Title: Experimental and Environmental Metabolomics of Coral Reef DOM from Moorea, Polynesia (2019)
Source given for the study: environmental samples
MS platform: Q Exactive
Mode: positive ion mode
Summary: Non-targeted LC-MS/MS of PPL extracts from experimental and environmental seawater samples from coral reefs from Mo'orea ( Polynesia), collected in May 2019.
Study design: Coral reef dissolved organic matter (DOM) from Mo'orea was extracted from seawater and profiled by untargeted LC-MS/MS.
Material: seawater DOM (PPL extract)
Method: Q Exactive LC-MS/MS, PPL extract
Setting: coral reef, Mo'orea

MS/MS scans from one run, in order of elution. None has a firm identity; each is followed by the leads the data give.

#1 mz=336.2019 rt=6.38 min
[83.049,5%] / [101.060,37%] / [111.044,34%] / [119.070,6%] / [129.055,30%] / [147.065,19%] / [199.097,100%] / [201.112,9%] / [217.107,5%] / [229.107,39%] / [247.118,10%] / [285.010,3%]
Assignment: C15H30NO7+; most likely C15H26O7 as [M+NH4]+. No structure assigned. Much of the strong signal is not assigned to this ion.

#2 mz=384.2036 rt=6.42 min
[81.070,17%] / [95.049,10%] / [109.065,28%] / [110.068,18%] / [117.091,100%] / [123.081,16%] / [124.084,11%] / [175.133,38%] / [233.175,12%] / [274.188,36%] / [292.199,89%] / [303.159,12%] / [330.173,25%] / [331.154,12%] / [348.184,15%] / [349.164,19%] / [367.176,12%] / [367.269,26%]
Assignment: Tentative composition C19H30NO7+. A better scan would help confirm this.
Peak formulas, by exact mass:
- 81.070 C6H9+
- 95.049 C6H7O+
- 109.065 C7H9O+
- 117.091 C6H13O2+
- 123.081 C8H11O+
- 175.133 C9H19O3+
- 233.175 C12H25O4+ loss of C7H5NO3
- 303.159 C18H23O4+ loss of CH7NO3
- 331.154 C19H23O5+ loss of 2 H2O + NH3
- 349.164 C19H25O6+ loss of H2O + NH3
- 367.176 C19H27O7+ loss of NH3

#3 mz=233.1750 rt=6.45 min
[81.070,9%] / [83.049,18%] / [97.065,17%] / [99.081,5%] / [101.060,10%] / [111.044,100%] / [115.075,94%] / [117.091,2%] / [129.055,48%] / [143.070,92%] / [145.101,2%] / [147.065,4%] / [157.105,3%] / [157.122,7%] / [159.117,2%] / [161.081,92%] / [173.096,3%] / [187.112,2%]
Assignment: C12H25O4+; most likely C12H24O4 as [M+H]+. No structure assigned.
Peak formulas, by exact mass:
- 81.070 C6H9+ loss of C6H16O4
- 83.049 C5H7O+ loss of C7H18O3
- 97.065 C6H9O+ loss of C6H16O3
- 99.081 C6H11O+ loss of C6H14O3
- 101.060 C5H9O2+ loss of C7H16O2
- 111.044 C6H7O2+ loss of C6H18O2
- 115.075 C6H11O2+ loss of C6H14O2
- 157.122 C9H17O2+ loss of C3H8O2
- 161.081 C7H13O4+ loss of C5H12

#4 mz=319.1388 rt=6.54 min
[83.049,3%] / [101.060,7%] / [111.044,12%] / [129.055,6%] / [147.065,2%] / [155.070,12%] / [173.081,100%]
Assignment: [M+H]+ of C14H22O8; a weak lead is 6-[2-(5-carboxypentanoyloxy)ethoxy]-6-oxohexanoic acid, O=C(O)CCCCC(=O)OCCOC(=O)CCCCC(=O)O or something close to it.
Structure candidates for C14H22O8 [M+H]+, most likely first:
- 6-[2-(5-carboxypentanoyloxy)ethoxy]-6-oxohexanoic acid, O=C(O)CCCCC(=O)OCCOC(=O)CCCCC(=O)O: 25%
- not listed: 75%
Peak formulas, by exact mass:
- 101.060 C5H9O2+
- 111.044 C6H7O2+
- 155.070 C8H11O3+ loss of C6H12O5
- 173.081 C8H13O4+ loss of C6H10O4

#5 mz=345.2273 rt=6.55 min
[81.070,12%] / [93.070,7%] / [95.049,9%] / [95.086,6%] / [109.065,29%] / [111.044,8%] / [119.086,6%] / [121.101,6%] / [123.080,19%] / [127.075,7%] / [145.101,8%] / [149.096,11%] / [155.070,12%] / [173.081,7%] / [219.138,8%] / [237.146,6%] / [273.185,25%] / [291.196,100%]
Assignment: [M+H]+ of C18H32O6; a weak lead is delta14-9-PhytoF, CCC(O)C=CC(O)C1CC(O)C(CCCCCCCC(=O)O)O1 or something close to it.
Structure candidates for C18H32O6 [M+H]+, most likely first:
- delta14-9-PhytoF, CCC(O)C=CC(O)C1CC(O)C(CCCCCCCC(=O)O)O1: 8%
- FA 18:2+4O, CCC(O)C1CC(O)C(C=CC(O)CCCCCCCC(=O)O)O1: 5%
- delta14-10-PhytoF, CCC(O)C=CC1OC(C(O)CCCCCCCC(=O)O)CC1O: 4%
- not listed: 83%
Peak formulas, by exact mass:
- 81.070 C6H9+
- 93.070 C7H9+
- 95.049 C6H7O+
- 95.086 C7H11+
- 109.065 C7H9O+
- 111.044 C6H7O2+
- 119.086 C9H11+
- 121.101 C9H13+
- 123.080 C8H11O+
- 127.075 C7H11O2+
- 145.101 C11H13+
- 149.096 C10H13O+ loss of C8H20O5
- 155.070 C8H11O3+ loss of C10H22O3
- 173.081 C8H13O4+ loss of C10H20O2
- 273.185 C18H25O2+ loss of H8O4
- 291.196 C18H27O3+ loss of 3 H2O

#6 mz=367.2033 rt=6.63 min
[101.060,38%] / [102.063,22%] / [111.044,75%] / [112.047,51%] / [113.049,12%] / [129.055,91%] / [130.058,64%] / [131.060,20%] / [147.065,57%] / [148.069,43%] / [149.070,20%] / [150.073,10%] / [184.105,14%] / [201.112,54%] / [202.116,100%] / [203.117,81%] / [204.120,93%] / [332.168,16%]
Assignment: Small ions: 111.044 C6H7O2+, 101.060 C5H9O2+. No formula scored well. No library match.

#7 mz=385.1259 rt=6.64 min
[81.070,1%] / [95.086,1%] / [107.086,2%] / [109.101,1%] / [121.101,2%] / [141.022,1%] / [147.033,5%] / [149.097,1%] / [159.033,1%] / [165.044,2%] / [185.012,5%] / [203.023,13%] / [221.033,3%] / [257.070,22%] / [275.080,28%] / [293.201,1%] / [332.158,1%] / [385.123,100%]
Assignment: Small ions: 121.101 C9H13+, 107.086 C8H11+. No formula scored well. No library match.

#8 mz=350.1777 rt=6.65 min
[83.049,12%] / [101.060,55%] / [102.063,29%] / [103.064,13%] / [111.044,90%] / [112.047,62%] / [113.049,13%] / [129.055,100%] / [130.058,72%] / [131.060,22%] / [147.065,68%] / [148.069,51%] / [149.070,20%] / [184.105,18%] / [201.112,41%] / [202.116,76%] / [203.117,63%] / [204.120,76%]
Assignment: Likely magnesium adduct ion: MgC12H28N3O7+.
